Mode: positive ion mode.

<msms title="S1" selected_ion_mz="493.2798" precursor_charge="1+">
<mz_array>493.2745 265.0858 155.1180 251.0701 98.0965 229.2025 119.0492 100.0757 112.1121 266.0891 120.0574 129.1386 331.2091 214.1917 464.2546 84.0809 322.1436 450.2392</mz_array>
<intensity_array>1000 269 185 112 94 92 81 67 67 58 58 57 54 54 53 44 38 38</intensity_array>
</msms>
Low-mass fragments fit 155.1180 C8H15N2O+, 129.1386 C7H17N2+, 112.1121 C7H14N+, 100.0757 C5H10NO+, 98.0965 C6H12N+, 84.0809 C5H10N+. Tentative formulas, best first: C28H37N4O4+ 0.33. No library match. tR 2.5 min.

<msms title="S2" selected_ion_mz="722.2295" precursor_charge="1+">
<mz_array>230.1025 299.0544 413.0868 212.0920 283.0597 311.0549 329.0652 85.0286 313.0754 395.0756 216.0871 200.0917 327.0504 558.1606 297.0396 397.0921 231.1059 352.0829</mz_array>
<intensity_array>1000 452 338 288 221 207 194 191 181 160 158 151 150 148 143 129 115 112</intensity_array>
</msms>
Ion formula probably C33H40NO17+. tR 2.5 min.
Possible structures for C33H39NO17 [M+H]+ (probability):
- CC1OC(OCC2OC(Oc3c(-c4ccccc4O)oc4c(CN5CCCC5C(=O)O)c(O)cc(O)c4c3=O)C(O)C(O)C2O)C(O)C(O)C1O: 14%
- other: 86%
Fragment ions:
- 558.1606 C27H28NO12+ (C6H12O5 lost)
- 413.0868 C21H17O9+
- 397.0921 C21H17O8+
- 395.0756 C21H15O8+
- 352.0829 C19H14NO6+
- 329.0652 C17H13O7+
- 327.0504 C17H11O7+
- 313.0754 C10H17O11+
- 311.0549 C17H11O6+
- 299.0544 C16H11O6+
- 297.0396 C16H9O6+
- 283.0597 C16H11O5+
- 230.1025 C10H16NO5+
- 216.0871 C9H14NO5+
- 212.0920 C10H14NO4+
- 200.0917 C9H14NO4+
- 85.0286 C4H5O2+

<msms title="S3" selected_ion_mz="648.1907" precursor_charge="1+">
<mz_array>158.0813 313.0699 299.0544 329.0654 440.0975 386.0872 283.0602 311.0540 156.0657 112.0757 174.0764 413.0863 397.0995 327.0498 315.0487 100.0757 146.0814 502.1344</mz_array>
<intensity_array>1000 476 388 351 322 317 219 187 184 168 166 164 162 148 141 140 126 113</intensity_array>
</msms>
Ion formula probably C30H34NO15+. This scan alone may not settle the call. tR 2.5 min.
Fragment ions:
- 502.1344 C24H24NO11+ (C6H10O4 lost)
- 440.0975 C22H18NO9+
- 413.0863 C21H17O9+
- 397.0995 C14H21O13+
- 386.0872 C19H16NO8+
- 329.0654 C17H13O7+
- 327.0498 C17H11O7+
- 315.0487 C16H11O7+
- 313.0699 C17H13O6+
- 311.0540 C17H11O6+
- 299.0544 C16H11O6+
- 283.0602 C16H11O5+
- 174.0764 C7H12NO4+
- 158.0813 C7H12NO3+
- 156.0657 C7H10NO3+
- 146.0814 C6H12NO3+
- 112.0757 C6H10NO+
- 100.0757 C5H10NO+

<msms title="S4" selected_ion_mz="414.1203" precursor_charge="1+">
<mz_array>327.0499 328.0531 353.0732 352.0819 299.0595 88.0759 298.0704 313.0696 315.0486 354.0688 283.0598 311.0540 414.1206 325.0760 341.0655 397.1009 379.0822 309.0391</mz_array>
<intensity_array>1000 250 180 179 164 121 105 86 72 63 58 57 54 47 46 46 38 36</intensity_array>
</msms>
Ion formula probably C21H20NO8+. This scan alone may not settle the call. tR 2.5 min.
Fragment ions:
- 414.1206 precursor
- 352.0819 C19H14NO6+ (C2H6O2 lost)
- 341.0655 C18H13O7+ (C3H7NO lost)
- 327.0499 C17H11O7+ (C4H9NO lost)
- 315.0486 C16H11O7+ (C5H9NO lost)
- 313.0696 C17H13O6+ (C4H7NO2 lost)
- 311.0540 C17H11O6+ (C4H9NO2 lost)
- 298.0704 C16H12NO5+ (C5H8O3 lost)
- 283.0598 C16H11O5+ (C5H9NO3 lost)
- 88.0759 C4H10NO+

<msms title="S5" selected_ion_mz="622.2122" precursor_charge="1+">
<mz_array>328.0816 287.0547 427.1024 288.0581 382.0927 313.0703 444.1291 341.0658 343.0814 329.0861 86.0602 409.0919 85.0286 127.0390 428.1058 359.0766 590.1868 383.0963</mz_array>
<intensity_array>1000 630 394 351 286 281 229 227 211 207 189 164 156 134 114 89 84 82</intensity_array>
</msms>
Ion C29H36NO14+, likely [M+H]+ of C29H35NO14; structure open. tR 2.5 min.
Fragment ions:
- 590.1868 C28H32NO13+ (CH4O lost)
- 444.1291 C22H22NO9+ (C7H14O5 lost)
- 427.1024 C22H19O9+ (C7H17NO5 lost)
- 382.0927 C20H16NO7+
- 359.0766 C18H15O8+
- 343.0814 C18H15O7+
- 341.0658 C18H13O7+
- 328.0816 C17H14NO6+
- 313.0703 C17H13O6+
- 287.0547 C15H11O6+
- 127.0390 C6H7O3+
- 86.0602 C4H8NO+
- 85.0286 C4H5O2+

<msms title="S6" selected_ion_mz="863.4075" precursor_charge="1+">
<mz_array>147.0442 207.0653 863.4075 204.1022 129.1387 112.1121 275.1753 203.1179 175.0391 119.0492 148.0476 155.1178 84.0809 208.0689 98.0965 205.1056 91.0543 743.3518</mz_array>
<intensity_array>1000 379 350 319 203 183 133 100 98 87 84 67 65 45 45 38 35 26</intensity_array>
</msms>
Low-mass fragments fit 129.1387 C7H17N2+, 112.1121 C7H14N+, 84.0809 C5H10N+. No confident formula. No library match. tR 2.5 min.

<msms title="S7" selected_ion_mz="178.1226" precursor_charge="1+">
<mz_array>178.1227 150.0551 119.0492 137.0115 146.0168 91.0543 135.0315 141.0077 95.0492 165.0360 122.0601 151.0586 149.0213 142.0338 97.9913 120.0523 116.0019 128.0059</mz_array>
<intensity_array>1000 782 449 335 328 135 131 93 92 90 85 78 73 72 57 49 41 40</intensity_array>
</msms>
Ion C11H16NO+, likely [M+H]+ of C11H15NO; structure open. tR 2.5 min.

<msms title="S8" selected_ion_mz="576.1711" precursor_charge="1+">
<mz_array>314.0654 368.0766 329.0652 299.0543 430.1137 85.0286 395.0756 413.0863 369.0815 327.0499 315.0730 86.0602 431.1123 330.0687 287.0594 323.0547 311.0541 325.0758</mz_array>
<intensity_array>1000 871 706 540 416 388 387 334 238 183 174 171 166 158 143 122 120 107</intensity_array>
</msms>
Ion formula probably C27H30NO13+. This scan alone may not settle the call. tR 2.5 min.
Fragment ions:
- 431.1123 C25H19O7+ (C2H11NO6 lost)
- 430.1137 C21H20NO9+ (C6H10O4 lost)
- 413.0863 C21H17O9+ (C6H13NO4 lost)
- 395.0756 C21H15O8+ (C6H15NO5 lost)
- 368.0766 C19H14NO7+
- 329.0652 C17H13O7+
- 327.0499 C17H11O7+
- 325.0758 C11H17O11+
- 323.0547 C18H11O6+
- 315.0730 C16H13NO6+•
- 314.0654 C16H12NO6+
- 311.0541 C17H11O6+
- 299.0543 C16H11O6+
- 86.0602 C4H8NO+
- 85.0286 C4H5O2+

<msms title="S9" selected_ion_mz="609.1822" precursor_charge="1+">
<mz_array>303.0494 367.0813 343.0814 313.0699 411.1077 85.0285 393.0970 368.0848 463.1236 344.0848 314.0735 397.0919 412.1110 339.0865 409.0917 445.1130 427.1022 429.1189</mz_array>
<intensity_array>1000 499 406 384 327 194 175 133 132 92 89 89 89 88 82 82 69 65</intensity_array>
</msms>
Tentatively COc1cc(-c2cc(=O)c3c(O)c(C4OC(CO)C(O)C(O)C4OC4OC(C)C(O)C(O)C4O)c(O)cc3o2)ccc1O or a related isomer (C28H32O15, [M+H]+). Likely class: Flavonoids. tR 2.5 min.
Fragment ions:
- 463.1236 C22H23O11+ (C6H10O4 lost)
- 445.1130 C22H21O10+ (C6H12O5 lost)
- 429.1189 C22H21O9+ (C6H12O6 lost)
- 427.1022 C22H19O9+ (C6H14O6 lost)
- 411.1077 C22H19O8+ (C6H14O7 lost)
- 397.0919 C21H17O8+
- 367.0813 C20H15O7+
- 343.0814 C18H15O7+
- 339.0865 C19H15O6+
- 313.0699 C17H13O6+
- 303.0494 C15H11O7+
- 85.0285 C4H5O2+

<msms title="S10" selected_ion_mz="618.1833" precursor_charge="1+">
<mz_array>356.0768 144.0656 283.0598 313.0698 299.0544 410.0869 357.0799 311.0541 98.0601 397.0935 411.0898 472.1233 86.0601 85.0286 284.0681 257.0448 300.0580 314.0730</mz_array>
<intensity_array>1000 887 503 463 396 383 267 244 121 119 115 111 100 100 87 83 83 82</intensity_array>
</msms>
Ion C29H32NO14+, likely [M+H]+ of C29H31NO14; structure open. tR 2.5 min.
Fragment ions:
- 472.1233 C23H22NO10+ (C6H10O4 lost)
- 410.0869 C21H16NO8+
- 397.0935 C21H17O8+
- 356.0768 C18H14NO7+
- 313.0698 C17H13O6+
- 311.0541 C17H11O6+
- 299.0544 C16H11O6+
- 283.0598 C16H11O5+
- 257.0448 C14H9O5+
- 144.0656 C6H10NO3+
- 98.0601 C5H8NO+
- 86.0601 C4H8NO+
- 85.0286 C4H5O2+

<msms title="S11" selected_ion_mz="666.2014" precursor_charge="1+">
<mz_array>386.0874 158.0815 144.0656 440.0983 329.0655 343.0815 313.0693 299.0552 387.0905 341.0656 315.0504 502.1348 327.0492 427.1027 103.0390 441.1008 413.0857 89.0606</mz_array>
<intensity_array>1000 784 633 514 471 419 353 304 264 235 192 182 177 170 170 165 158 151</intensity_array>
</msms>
Ion formula probably C30H36NO16+. tR 2.5 min.
Fragment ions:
- 502.1348 C24H24NO11+ (C6H12O5 lost)
- 440.0983 C22H18NO9+
- 427.1027 C22H19O9+
- 413.0857 C21H17O9+
- 386.0874 C19H16NO8+
- 343.0815 C18H15O7+
- 341.0656 C18H13O7+
- 329.0655 C17H13O7+
- 327.0492 C17H11O7+
- 315.0504 C16H11O7+
- 313.0693 C17H13O6+
- 299.0552 C16H11O6+
- 158.0815 C7H12NO3+
- 144.0656 C6H10NO3+
- 103.0390 C4H7O3+
- 89.0606 C4H9O2+

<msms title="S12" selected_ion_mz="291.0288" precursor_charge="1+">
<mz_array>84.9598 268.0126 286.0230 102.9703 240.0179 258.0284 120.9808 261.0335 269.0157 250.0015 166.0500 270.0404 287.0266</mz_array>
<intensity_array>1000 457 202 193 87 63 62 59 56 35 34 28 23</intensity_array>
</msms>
Reads as calcium adduct ion (CaC11H11N2O5+). tR 2.6 min.

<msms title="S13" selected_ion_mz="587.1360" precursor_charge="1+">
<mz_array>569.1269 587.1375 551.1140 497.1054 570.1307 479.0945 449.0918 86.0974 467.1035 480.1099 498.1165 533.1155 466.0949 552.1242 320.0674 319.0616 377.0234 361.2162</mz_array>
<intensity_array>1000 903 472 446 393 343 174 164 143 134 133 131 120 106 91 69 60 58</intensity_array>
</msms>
Mass differences fit H2O to 569.1269, 2 H2O to 551.1140. Tentative formulas, best first: C23H27N2O16+ 0.69. Assuming C23H27N2O16+: main product ions: 569.1269 C23H25N2O15+, 551.1140 C23H23N2O14+, 533.1155 C21H25O16+, 497.1054 C20H21N2O13+, 479.0945 C20H19N2O12+, 467.1035 C17H23O15+, 449.0918 C17H21O14+, 86.0974 C5H12N+. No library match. tR 2.6 min.

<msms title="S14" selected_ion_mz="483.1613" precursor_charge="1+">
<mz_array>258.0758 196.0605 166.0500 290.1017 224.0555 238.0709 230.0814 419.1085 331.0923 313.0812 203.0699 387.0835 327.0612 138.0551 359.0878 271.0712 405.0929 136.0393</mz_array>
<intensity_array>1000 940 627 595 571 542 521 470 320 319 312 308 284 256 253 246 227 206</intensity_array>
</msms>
Ion formula probably C21H27N2O11+. tR 2.6 min.
Fragment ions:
- 419.1085 C19H19N2O9+ (C2H8O2 lost)
- 405.0929 C18H17N2O9+ (C3H10O2 lost)
- 387.0835 C18H15N2O8+ (C3H12O3 lost)
- 331.0923 C16H15N2O6+ (C5H12O5 lost)
- 290.1017 C15H16NO5+ (C6H11NO6 lost)
- 271.0712 C14H11N2O4+
- 258.0758 C14H12NO4+
- 238.0709 C11H12NO5+
- 230.0814 C13H12NO3+
- 224.0555 C10H10NO5+
- 203.0699 C12H11O3+
- 196.0605 C9H10NO4+
- 166.0500 C8H8NO3+
- 138.0551 C7H8NO2+
- 136.0393 C7H6NO2+

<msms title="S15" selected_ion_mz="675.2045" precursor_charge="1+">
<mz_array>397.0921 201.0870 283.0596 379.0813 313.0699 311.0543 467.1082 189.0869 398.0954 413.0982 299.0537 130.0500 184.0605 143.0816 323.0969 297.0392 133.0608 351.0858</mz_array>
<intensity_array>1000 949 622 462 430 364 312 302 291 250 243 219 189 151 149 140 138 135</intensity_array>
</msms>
Low-mass fragments fit 143.0816 C6H11N2O2+, 130.0500 C5H8NO3+. Tentative formulas, best first: C31H35N2O15+ 0.16. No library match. tR 2.6 min.

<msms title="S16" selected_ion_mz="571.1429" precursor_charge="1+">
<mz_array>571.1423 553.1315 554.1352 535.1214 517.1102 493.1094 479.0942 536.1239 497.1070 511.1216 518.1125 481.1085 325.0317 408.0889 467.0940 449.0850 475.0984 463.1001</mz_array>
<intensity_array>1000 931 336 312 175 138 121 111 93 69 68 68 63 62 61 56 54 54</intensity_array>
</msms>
Tentatively Chrysin 6-C-glucoside 8-C-arabinoside, O=c1cc(-c2ccccc2)oc2c(C3OCC(O)C(O)C3O)c(O)c(C3OC(CO)C(O)C(O)C3O)c(O)c12 or a related isomer (C26H28O13, [M+Na]+). Likely class: Flavonoids. tR 2.7 min.
Fragment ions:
- 571.1423 precursor
- 553.1315 C26H26NaO12+ (H2O lost)
- 511.1216 C24H24NaO11+ (C2H4O2 lost)
- 493.1094 C24H22NaO10+ (C2H6O3 lost)
- 481.1085 C23H22NaO10+ (C3H6O3 lost)
- 479.0942 C23H20NaO10+ (C3H8O3 lost)
- 467.0940 C22H20NaO10+ (C4H8O3 lost)
- 463.1001 C23H20NaO9+ (C3H8O4 lost)
- 325.0317 C15H10NaO7+

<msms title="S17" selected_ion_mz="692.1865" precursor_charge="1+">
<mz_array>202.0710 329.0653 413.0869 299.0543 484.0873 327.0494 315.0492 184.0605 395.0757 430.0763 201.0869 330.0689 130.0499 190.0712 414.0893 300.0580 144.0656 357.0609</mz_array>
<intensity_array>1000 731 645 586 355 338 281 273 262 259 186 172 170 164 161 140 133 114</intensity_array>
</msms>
Ion formula probably C31H34NO17+. tR 2.7 min.
Fragment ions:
- 484.0873 C23H18NO11+
- 430.0763 C20H16NO10+
- 413.0869 C21H17O9+
- 395.0757 C21H15O8+
- 357.0609 C18H13O8+
- 329.0653 C17H13O7+
- 327.0494 C17H11O7+
- 315.0492 C16H11O7+
- 299.0543 C16H11O6+
- 202.0710 C8H12NO5+
- 190.0712 C7H12NO5+
- 184.0605 C8H10NO4+
- 144.0656 C6H10NO3+
- 130.0499 C5H8NO3+

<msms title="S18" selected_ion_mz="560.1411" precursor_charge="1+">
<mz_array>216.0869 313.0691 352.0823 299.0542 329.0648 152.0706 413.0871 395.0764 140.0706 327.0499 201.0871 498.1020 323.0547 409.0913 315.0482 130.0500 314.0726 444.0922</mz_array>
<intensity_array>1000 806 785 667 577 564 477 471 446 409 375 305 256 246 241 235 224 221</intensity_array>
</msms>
Low-mass fragments fit 152.0706 C8H10NO2+, 130.0500 C5H8NO3+. Tentative formulas, best first: C18H32N3O13P2+ 0.37; C18H30N3O15S+ 0.13. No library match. tR 2.7 min.

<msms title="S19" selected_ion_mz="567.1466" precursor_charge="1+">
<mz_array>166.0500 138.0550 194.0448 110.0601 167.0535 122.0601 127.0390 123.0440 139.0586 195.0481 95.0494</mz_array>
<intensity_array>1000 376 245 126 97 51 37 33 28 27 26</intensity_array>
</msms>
Low-mass fragments fit 138.0550 C7H8NO2+, 122.0601 C7H8NO+, 110.0601 C6H8NO+. No confident formula. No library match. tR 2.7 min.

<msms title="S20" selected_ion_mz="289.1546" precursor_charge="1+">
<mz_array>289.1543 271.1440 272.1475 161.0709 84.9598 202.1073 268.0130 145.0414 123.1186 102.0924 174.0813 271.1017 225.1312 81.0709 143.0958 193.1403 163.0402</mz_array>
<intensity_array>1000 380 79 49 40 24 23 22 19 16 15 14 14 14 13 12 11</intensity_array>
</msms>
Mass differences fit H2O to 271.1440. Tentative formulas, best first: C16H21N2O3+ 0.81. The first would be C16H20N2O3 as [M+H]+. Assuming C16H21N2O3+: peaks explained: 271.1440 C16H19N2O2+, 161.0709 C9H9N2O+, 102.0924 C5H12NO+. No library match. tR 2.7 min.

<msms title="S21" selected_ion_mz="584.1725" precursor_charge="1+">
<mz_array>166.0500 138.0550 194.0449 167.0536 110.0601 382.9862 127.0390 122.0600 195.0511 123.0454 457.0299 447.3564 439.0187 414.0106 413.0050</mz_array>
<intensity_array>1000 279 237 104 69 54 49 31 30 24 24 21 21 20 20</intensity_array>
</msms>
Ion formula probably C24H30N3O14+. tR 2.7 min.
Fragment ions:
- 194.0449 C9H8NO4+
- 166.0500 C8H8NO3+
- 138.0550 C7H8NO2+
- 127.0390 C6H7O3+
- 110.0601 C6H8NO+

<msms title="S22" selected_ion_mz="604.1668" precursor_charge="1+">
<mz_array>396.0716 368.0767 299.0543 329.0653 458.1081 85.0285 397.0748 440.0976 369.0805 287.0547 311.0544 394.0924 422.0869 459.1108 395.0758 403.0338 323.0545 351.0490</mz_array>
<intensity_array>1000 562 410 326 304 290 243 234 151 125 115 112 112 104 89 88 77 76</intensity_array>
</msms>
Ion C28H30NO14+, likely [M+H]+ of C28H29NO14; structure open. Likely class: Flavonoids. tR 2.7 min.
Fragment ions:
- 458.1081 C22H20NO10+ (C6H10O4 lost)
- 440.0976 C22H18NO9+ (C6H12O5 lost)
- 422.0869 C22H16NO8+ (C6H14O6 lost)
- 396.0716 C20H14NO8+
- 395.0758 C21H15O8+
- 394.0924 C21H16NO7+
- 368.0767 C19H14NO7+
- 351.0490 C19H11O7+
- 329.0653 C17H13O7+
- 323.0545 C18H11O6+
- 311.0544 C17H11O6+
- 299.0543 C16H11O6+
- 287.0547 C15H11O6+
- 85.0285 C4H5O2+

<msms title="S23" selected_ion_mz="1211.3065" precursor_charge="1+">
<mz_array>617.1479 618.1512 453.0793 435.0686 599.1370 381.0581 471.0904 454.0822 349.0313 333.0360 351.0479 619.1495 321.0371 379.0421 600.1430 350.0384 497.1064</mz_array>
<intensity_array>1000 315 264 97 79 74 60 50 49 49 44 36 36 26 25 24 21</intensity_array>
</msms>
Ion formula C54H60NaO30+; adduct and structure open. Much of the strong signal is not assigned to this ion. tR 2.8 min.

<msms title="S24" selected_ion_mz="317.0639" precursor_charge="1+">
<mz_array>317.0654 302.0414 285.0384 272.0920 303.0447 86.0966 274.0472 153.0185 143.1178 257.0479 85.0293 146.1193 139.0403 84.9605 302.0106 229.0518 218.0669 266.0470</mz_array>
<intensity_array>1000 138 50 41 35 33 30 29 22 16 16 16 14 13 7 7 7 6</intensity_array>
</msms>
Mass differences fit CH4O to 285.0384. Low-mass fragments fit 86.0966 C5H12N+. No confident formula. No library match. tR 2.8 min.

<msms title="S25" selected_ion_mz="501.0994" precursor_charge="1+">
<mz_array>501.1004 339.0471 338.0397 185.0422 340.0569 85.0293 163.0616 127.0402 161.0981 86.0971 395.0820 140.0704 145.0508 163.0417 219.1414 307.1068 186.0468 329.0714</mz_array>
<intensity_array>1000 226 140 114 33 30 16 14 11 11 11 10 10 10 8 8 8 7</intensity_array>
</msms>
Tentatively Isorhamnetin-3-O-glucoside, COc1cc(-c2oc3cc(O)cc(O)c3c(=O)c2OC2OC(CO)C(O)C(O)C2O)ccc1O or a related isomer (C22H22O12, [M+Na]+). Likely class: Flavonoids. tR 2.8 min.
Possible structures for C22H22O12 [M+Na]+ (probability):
- Isorhamnetin-3-O-glucoside, COc1cc(-c2oc3cc(O)cc(O)c3c(=O)c2OC2OC(CO)C(O)C(O)C2O)ccc1O: 62%
- Rhamnetin 3-galactoside, COc1cc(O)c2c(=O)c(OC3OC(CO)C(O)C(O)C3O)c(-c3ccc(O)c(O)c3)oc2c1: 20%
- other: 18%
Fragment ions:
- 501.1004 precursor
- 339.0471 C16H12NaO7+ (C6H10O5 lost)
- 338.0397 C16H11NaO7+•
- 185.0422 C6H10NaO5+
- 85.0293 C4H5O2+

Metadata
Organism: Zea mays
Acquired on: Q-Exactive
Preparation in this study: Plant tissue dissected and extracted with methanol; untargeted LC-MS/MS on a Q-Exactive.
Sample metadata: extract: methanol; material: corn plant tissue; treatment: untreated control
Project: Corn-Bacillus Interaction V
